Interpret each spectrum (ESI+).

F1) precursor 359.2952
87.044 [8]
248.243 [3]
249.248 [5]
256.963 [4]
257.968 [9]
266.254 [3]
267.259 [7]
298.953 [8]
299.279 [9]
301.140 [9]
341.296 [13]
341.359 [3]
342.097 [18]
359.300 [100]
Fragments with one fitting formula: 87.044 C4H7O2+. Retention time: 175 s.

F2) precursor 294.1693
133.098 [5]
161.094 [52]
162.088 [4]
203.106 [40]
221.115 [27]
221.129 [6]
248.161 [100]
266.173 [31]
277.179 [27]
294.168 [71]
Neutral losses: CO to 266.173, CH2O2 to 248.161, C3H9NO2 to 203.106. Formula candidates: C14H25NNaO4+ (81% of fragment height). Retention time: 195 s.

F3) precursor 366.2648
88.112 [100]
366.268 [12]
Best ion formula, uncertain: C21H36NO4+. Retention time: 221 s.
Peaks:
  m/z 88.112 C5H14N+

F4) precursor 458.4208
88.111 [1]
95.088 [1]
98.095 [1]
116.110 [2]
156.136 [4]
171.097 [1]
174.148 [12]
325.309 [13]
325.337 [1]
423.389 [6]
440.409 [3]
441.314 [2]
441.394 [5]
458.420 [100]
Best ion formula, uncertain: C27H56NO4+. Retention time: 305 s.
Peaks:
  m/z 88.111 C5H14N+
  m/z 98.095 C6H12N+
  m/z 156.136 C9H18NO+
  m/z 174.148 C9H20NO2+
  m/z 325.309 C21H41O2+
  m/z 440.409 C27H54NO3+ loss of H2O
  m/z 441.394 C27H53O4+ loss of NH3
  m/z 458.420 C27H56NO4+ (precursor)

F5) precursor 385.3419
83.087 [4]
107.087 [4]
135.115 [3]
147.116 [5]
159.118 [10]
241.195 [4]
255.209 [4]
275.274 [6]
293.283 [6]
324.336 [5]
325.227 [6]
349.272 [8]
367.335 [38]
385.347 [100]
Fragments with one fitting formula: 83.087 C6H11+. Retention time: 232 s.

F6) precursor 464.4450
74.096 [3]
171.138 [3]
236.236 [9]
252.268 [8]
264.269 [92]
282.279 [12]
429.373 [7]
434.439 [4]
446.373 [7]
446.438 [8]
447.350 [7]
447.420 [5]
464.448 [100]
A weak lead: Cer 30:1;O2, C30H59NO3, [M+H-H2O]+. Retention time: 330 s.
Peaks:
  m/z 236.236 C16H30N+
  m/z 252.268 C17H34N+
  m/z 264.269 C18H34N+
  m/z 282.279 C18H36NO+
  m/z 446.438 C30H56NO+ loss of H2O
  m/z 447.420 C30H55O2+ loss of NH3
  m/z 464.448 C30H58NO2+ (precursor)

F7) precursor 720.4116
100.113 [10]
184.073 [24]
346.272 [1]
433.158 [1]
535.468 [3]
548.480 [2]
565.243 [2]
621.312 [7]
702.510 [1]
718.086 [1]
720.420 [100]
Fragments with one fitting formula: 100.113 C6H14N+. Formula candidates: C35H63NO12P+ (76% of fragment height). Retention time: 286 s.

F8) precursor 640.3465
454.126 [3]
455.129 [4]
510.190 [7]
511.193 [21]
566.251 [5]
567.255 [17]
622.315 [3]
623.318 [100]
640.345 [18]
Neutral losses: NH3 to 623.318. Retention time: 284 s.

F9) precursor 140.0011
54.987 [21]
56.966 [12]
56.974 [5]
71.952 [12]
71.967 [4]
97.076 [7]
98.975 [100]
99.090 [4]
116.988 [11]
Likely inorganic or metal-containing ion. Retention time: 210 s.

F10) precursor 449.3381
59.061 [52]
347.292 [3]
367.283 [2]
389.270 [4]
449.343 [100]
Formula candidates: C26H45N2O4+ (87% of fragment height). The first would be C26H44N2O4 as [M+H]+. If C26H45N2O4+: fragments: 389.270 C24H37O4+, 59.061 C2H7N2+. Retention time: 212 s.

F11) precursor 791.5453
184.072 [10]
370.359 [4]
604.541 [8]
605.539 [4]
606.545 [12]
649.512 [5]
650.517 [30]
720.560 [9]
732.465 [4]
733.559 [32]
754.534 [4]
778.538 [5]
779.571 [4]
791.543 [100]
Neutral losses: C3H9N to 732.465, C2H8NO4P to 650.517. Retention time: 364 s.

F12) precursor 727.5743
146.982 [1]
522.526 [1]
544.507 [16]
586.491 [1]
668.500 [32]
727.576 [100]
Likely formula C39H81N2O6P ([M+Na]+, ion C39H81N2NaO6P+). Likely class: Sphingolipids. This scan alone may not settle the call. Retention time: 371 s.
Peaks:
  m/z 668.500 C36H72NNaO6P+ loss of C3H9N
  m/z 727.576 C39H81N2NaO6P+ (precursor)

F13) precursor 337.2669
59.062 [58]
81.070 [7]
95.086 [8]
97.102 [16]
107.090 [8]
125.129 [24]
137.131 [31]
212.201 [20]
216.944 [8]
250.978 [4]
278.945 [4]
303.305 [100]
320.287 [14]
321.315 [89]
Fragments with one fitting formula: 97.102 C7H13+, 95.086 C7H11+, 81.070 C6H9+. Retention time: 273 s.

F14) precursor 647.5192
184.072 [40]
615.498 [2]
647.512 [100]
Formula candidates: C38H72NaO6+ (100% of fragment height). Retention time: 266 s.

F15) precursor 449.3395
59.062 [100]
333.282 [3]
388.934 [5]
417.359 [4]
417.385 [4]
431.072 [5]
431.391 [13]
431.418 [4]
Best ion formula, uncertain: C29H46NaO2+. Another ion of the same compound would help confirm this. Retention time: 295 s.

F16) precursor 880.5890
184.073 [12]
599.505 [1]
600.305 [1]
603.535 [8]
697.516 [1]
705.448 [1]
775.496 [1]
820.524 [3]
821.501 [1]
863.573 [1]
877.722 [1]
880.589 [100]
Best ion formula, uncertain: C45H87NO13P+. Likely class: Glycerophospholipids. Retention time: 365 s.
Peaks:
  m/z 184.073 C5H15NO4P+
  m/z 603.535 C39H71O4+
  m/z 705.448 C33H70O13P+
  m/z 820.524 C42H79NO12P+ loss of C3H8O
  m/z 880.589 C45H87NO13P+ (precursor)

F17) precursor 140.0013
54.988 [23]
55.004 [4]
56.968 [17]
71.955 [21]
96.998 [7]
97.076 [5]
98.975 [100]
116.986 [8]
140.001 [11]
Likely inorganic or metal-containing ion. Retention time: 322 s.

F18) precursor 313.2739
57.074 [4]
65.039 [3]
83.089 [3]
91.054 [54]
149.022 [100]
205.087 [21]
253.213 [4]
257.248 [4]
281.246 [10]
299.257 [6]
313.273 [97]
Ion formula C19H37O3+; adduct and structure open. Possibly formed in the source. Retention time: 154 s.

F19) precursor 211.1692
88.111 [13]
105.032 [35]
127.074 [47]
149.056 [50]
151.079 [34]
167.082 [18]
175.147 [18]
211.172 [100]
Best ion formula, uncertain: C13H23O2+. Another ion of the same compound would help confirm this. Retention time: 187 s.

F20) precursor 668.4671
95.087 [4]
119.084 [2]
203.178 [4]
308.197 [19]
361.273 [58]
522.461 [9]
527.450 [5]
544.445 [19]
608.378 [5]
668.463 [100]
A weak lead: PE O-32:5, C37H66NO7P, [M+H]+. Retention time: 325 s.
Peaks:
  m/z 203.178 C15H23+
  m/z 361.273 C23H37O3+
  m/z 544.445 C31H63NO4P+
  m/z 668.463 C37H67NO7P+ (precursor)

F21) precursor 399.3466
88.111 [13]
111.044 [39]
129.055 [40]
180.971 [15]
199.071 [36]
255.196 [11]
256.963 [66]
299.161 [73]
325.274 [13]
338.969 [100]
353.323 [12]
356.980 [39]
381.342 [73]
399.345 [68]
Fragments with one fitting formula: 88.111 C5H14N+. Retention time: 237 s.

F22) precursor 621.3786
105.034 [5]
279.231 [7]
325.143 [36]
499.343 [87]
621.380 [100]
Formula candidates: C36H54NaO7+ (82% of fragment height). Retention time: 238 s.

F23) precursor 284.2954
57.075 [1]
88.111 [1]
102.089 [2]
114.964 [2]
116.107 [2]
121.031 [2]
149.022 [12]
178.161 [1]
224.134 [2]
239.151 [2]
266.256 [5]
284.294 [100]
Best ion formula, uncertain: C18H38NO+. Retention time: 182 s.

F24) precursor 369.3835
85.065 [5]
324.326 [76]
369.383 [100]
[M+H]+ of C23H48N2O; probably Stearamidopropyl dimethylamine, CCCCCCCCCCCCCCCCCC(=O)NCCCN(C)C or a near isomer. Likely class: Fatty Acyls. Retention time: 242 s.
Peaks:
  m/z 85.065 C5H9O+
  m/z 324.326 C21H42NO+ loss of C2H7N
  m/z 369.383 C23H49N2O+ (precursor)
Candidates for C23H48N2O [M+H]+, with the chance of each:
  Stearamidopropyl dimethylamine, CCCCCCCCCCCCCCCCCC(=O)NCCCN(C)C (0.80)
  not listed (0.20)

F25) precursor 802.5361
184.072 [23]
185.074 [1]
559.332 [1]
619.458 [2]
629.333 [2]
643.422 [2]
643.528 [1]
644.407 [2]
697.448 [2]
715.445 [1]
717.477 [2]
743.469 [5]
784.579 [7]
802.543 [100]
Best ion formula, uncertain: C46H77NO8P+. Retention time: 313 s.
Peaks:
  m/z 184.072 C5H15NO4P+
  m/z 559.332 C29H52O8P+
  m/z 643.528 C41H71O5+
  m/z 644.407 C37H59NO6P+
  m/z 717.477 C42H70O7P+ loss of C4H7NO
  m/z 743.469 C43H68O8P+ loss of C3H9N
  m/z 802.543 C46H77NO8P+ (precursor)

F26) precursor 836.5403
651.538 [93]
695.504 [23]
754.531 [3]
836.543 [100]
Best ion formula, uncertain: C46H79NO10P+. Retention time: 342 s.

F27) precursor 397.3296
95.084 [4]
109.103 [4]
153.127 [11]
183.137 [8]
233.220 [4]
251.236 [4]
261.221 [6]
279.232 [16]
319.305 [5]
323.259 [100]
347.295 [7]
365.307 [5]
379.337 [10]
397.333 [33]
Formula candidates: C24H45O4+ (61% of fragment height). Retention time: 193 s.

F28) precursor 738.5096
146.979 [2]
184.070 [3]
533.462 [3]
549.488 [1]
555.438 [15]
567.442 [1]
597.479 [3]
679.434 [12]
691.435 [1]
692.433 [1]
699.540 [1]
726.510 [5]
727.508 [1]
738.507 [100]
Likely formula C39H74NO8P ([M+Na]+, ion C39H74NNaO8P+). Likely class: Glycerophospholipids. Retention time: 326 s.
Peaks:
  m/z 597.479 C37H66NaO4+
  m/z 679.434 C36H65NaO8P+ loss of C3H9N
  m/z 738.507 C39H74NNaO8P+ (precursor)

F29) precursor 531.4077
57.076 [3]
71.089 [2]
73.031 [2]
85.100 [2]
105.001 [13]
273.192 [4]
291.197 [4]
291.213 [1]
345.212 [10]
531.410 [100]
Best ion formula, uncertain: C30H59O5S+. This scan alone may not settle the call. Retention time: 343 s.

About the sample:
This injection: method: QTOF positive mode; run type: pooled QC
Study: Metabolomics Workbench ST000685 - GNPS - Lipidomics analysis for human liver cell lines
